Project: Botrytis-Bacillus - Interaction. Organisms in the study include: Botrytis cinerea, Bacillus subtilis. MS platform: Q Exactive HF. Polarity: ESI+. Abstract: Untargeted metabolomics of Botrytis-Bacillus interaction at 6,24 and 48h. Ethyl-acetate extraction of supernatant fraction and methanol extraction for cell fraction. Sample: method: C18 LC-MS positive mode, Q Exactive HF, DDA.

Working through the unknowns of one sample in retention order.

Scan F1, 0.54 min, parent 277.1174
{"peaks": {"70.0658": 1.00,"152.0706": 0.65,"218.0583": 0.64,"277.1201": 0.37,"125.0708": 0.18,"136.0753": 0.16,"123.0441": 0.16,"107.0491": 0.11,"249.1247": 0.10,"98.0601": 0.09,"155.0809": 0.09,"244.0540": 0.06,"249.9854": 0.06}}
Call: Tentatively JS-3, O=C1NC(Cc2ccc(O)c(O)c2)C(=O)N2CCCC12 or a related isomer (C14H16N2O4, [M+H]+). Likely class: Carboxylic acids and derivatives. (p = 0.60).
Candidates for C14H16N2O4 [M+H]+, with the chance of each: JS-3, O=C1NC(Cc2ccc(O)c(O)c2)C(=O)N2CCCC12 (0.60); other (0.40)
Peaks: 70.0658 C4H8N+; 98.0601 C5H8NO+ (C9H9NO3 lost); 107.0491 C7H7O+ (C7H10N2O3 lost); 123.0441 C7H7O2+ (C7H10N2O2 lost); 125.0708 C6H9N2O+ (C8H8O3 lost); 136.0753 C8H10NO+ (C6H7NO3 lost); 152.0706 C8H10NO2+ (C6H7NO2 lost); 218.0583 C12H10O4+•; 249.1247 C13H17N2O3+ (CO lost); 277.1201 C14H17N2O4+ precursor

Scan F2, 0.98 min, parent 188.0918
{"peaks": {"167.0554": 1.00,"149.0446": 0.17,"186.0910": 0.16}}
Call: Likely siloxane background ion. (p = 0.95)

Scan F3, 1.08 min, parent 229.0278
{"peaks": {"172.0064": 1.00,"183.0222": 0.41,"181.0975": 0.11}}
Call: C8H9N2O4S+; most likely C8H8N2O4S as [M+H]+. No structure assigned. (p = 0.85).
Candidates for C8H8N2O4S [M+H]+, with the chance of each: NC1C(=O)N2C(C(=O)O)=C(C=O)CSC12 (0.07); CC(=O)c1nc(C(=O)NCC(=O)O)cs1 (in silico) (0.03); other (0.90)
Peaks: 172.0064 C6H6NO3S+ (C2H3NO lost); 183.0222 C7H7N2O2S+ (CH2O2 lost)

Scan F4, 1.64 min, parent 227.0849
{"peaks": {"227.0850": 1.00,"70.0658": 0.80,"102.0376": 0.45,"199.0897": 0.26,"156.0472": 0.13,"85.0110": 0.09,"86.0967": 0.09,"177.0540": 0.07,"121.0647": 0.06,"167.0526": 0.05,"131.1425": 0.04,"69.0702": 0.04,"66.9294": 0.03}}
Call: C10H15N2O2S+; most likely C10H14N2O2S as [M+H]+. No structure assigned. Likely class: Carboxylic acids and derivatives. (p = 0.87).
Candidates for C10H14N2O2S [M+H]+, with the chance of each: 5-sulfanyl-1,7-diazatricyclo[7.3.0.03,7]dodecane-2,8-dione, O=C1C2CC(S)CN2C(=O)C2CCCN12 (0.11); O=C1C2CSCCN2C(=O)C2CCCN12 (in silico) (0.08); CC1SCC2C(=O)N3CCCC3C(=O)N12 (in silico) (0.04); other (0.77)
Peaks: 69.0702 C5H9+ (C5H6N2O2S lost); 70.0658 C4H8N+ (C6H7NO2S lost); 85.0110 C4H5S+ (C6H10N2O2 lost); 86.0967 C5H12N+ (C5H3NO2S lost); 102.0376 C4H8NS+ (C6H7NO2 lost); 121.0647 C8H9O+ (C2H6N2OS lost); 156.0472 C7H10NOS+ (C3H5NO lost); 167.0526 C9H11OS+ (CH4N2O lost); 199.0897 C9H15N2OS+ (CO lost); 227.0850 C10H15N2O2S+ precursor

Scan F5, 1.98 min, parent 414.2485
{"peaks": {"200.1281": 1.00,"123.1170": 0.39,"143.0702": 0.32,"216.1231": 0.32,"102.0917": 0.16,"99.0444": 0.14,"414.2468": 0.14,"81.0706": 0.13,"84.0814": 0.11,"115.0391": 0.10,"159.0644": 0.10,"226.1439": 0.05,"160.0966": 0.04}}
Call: Best ion formula, uncertain: C21H36NO7+. (p = 0.64).
Peaks: 81.0706 C6H9+; 84.0814 C5H10N+; 99.0444 C5H7O2+; 102.0917 C5H12NO+; 115.0391 C5H7O3+; 123.1170 C9H15+; 143.0702 C7H11O3+; 160.0966 C7H14NO3+; 200.1281 C10H18NO3+; 216.1231 C10H18NO4+ (C11H18O3 lost); 226.1439 C12H20NO3+ (C9H16O4 lost); 414.2468 C21H36NO7+ precursor

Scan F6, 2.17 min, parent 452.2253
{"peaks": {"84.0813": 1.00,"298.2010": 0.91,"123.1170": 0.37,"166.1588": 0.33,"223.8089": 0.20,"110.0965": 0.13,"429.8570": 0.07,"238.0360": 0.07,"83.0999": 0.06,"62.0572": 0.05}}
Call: Tentatively COC(=O)CCC(=O)OCCN1C(C)(C)CC(OC(=O)CCC(=O)OC)CC1(C)C or a related isomer (C21H35NO8, [M+Na]+). (p = 0.50).
Candidates for C21H35NO8 [M+Na]+, with the chance of each: COC(=O)CCC(=O)OCCN1C(C)(C)CC(OC(=O)CCC(=O)OC)CC1(C)C (0.32); other (0.68)
Peaks: 84.0813 C5H10N+; 110.0965 C7H12N+; 123.1170 C9H15+; 166.1588 C11H20N+; 238.0360 C10H8NO6+; 298.2010 C16H28NO4+ (C5H7NaO4 lost)

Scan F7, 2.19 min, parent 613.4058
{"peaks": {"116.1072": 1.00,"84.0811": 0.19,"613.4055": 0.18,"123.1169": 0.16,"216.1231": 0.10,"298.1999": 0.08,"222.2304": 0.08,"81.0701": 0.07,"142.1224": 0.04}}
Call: C32H57N2O9+; most likely C32H56N2O9 as [M+H]+. No structure assigned. (p = 0.77).
Peaks: 81.0701 C6H9+; 84.0811 C5H10N+; 116.1072 C6H14NO+; 123.1169 C9H15+; 142.1224 C8H16NO+; 216.1231 C10H18NO4+; 613.4055 C32H57N2O9+ precursor

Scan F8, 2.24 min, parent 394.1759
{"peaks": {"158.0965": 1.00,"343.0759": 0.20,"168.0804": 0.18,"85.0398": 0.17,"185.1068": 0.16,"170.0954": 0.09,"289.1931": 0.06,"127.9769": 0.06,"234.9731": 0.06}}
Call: Fragments with one fitting formula: 158.0965 C11H12N+, 85.0398 C3H5N2O+. No confident formula. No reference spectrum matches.

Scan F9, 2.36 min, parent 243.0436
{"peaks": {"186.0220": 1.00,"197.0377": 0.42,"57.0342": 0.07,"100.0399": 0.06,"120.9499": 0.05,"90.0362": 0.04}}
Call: Best ion formula, uncertain: C9H11N2O4S+. (p = 0.78).
Peaks: 57.0342 C3H5O+ (C6H6N2O3S lost); 100.0399 C4H6NO2+ (C5H5NO2S lost); 186.0220 C7H8NO3S+ (C2H3NO lost); 197.0377 C8H9N2O2S+ (CH2O2 lost)

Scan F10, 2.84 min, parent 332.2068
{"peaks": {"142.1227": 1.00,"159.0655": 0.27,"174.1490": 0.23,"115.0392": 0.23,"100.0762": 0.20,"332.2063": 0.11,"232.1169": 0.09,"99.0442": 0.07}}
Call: Best ion formula, uncertain: C16H30NO6+. (p = 0.83).
Peaks: 99.0442 C5H7O2+; 100.0762 C5H10NO+; 115.0392 C5H7O3+; 142.1227 C8H16NO+ (C8H14O5 lost); 159.0655 C7H11O4+ (C9H19NO2 lost); 174.1490 C9H20NO2+ (C7H10O4 lost); 332.2063 C16H30NO6+ precursor

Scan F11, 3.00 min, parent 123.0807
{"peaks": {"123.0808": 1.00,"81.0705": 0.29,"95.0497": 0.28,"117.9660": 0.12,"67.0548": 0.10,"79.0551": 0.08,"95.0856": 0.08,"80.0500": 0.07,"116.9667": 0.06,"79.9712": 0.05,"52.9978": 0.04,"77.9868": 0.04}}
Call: C8H11O+; most likely C8H10O as [M+H]+. No structure assigned. (p = 0.89).
Candidates for C8H10O [M+H]+, with the chance of each: 4-Ethylphenol, CCc1ccc(O)cc1 (0.17); 2-Ethylphenol, CCc1ccccc1O (0.05); 3-Ethylphenol, CCc1cccc(O)c1 (0.05); other (0.73)
Peaks: 67.0548 C5H7+ (C3H4O lost); 79.0551 C6H7+ (C2H4O lost); 81.0705 C6H9+ (C2H2O lost); 95.0497 C6H7O+ (C2H4 lost); 95.0856 C7H11+ (CO lost); 123.0808 C8H11O+ precursor

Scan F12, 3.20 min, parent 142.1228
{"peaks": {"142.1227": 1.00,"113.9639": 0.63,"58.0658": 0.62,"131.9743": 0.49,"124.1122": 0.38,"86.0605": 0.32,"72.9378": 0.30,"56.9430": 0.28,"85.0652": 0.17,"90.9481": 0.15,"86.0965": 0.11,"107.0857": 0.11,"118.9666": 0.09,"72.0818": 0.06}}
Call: Best ion formula, uncertain: C8H16NO+. This spectrum alone may not be enough to confirm it.

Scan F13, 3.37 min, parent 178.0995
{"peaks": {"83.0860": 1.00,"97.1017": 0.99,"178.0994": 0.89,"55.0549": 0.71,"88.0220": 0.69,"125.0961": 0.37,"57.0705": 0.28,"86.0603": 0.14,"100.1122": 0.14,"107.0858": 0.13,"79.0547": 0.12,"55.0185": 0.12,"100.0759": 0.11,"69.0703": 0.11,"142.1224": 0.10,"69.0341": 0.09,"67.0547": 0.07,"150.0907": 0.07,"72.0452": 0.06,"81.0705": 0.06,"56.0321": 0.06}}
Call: C8H17ClNO+; most likely C8H16ClNO as [M+H]+. No structure assigned. (p = 0.88).
Candidates for C8H16ClNO [M+H]+, with the chance of each: 8-chlorooctanamide, NC(=O)CCCCCCCCl (0.34); 3-chlorooctanamide, CCCCCC(Cl)CC(N)=O (0.06); other (0.60)
Peaks: 55.0185 C3H3O+ (C5H14ClN lost); 55.0549 C4H7+ (C4H10ClNO lost); 57.0705 C4H9+ (C4H8ClNO lost); 67.0547 C5H7+ (C3H10ClNO lost); 69.0341 C4H5O+ (C4H12ClN lost); 69.0703 C5H9+ (C3H8ClNO lost); 72.0452 C3H6NO+ (C5H11Cl lost); 79.0547 C6H7+ (C2H10ClNO lost); 81.0705 C6H9+ (C2H8ClNO lost); 83.0860 C6H11+ (C2H6ClNO lost); 86.0603 C4H8NO+ (C4H9Cl lost); 97.1017 C7H13+ (CH4ClNO lost); 100.0759 C5H10NO+ (C3H7Cl lost); 100.1122 C6H14N+ (C2H3ClO lost); 142.1224 C8H16NO+ (HCl lost); 178.0994 C8H17ClNO+ precursor

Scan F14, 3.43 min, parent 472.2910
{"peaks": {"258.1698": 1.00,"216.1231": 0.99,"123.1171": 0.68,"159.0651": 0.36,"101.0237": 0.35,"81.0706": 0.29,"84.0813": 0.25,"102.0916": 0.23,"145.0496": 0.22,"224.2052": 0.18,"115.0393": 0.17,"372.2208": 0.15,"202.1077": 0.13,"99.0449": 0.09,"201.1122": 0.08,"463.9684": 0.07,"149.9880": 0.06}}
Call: Tentative formulas, best first: C24H42NO8+ (score 0.78, explains 81%). Under C24H42NO8+: assigned ions: 258.1698 C13H24NO4+, 216.1231 C10H18NO4+, 202.1077 C9H16NO4+, 201.1122 C10H17O4+, 159.0651 C7H11O4+, 145.0496 C6H9O4+, 123.1171 C9H15+, 115.0393 C5H7O3+, 101.0237 C4H5O3+, 99.0449 C5H7O2+, 81.0706 C6H9+. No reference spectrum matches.

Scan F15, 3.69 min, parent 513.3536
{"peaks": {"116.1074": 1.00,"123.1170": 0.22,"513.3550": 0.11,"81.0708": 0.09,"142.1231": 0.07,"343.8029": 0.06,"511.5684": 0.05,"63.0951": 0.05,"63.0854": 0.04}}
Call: Fragments with one fitting formula: 142.1231 C8H16NO+, 123.1170 C9H15+, 116.1074 C6H14NO+. Tentative formulas, best first: C27H49N2O7+ (score 0.47, explains 59%). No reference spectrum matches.
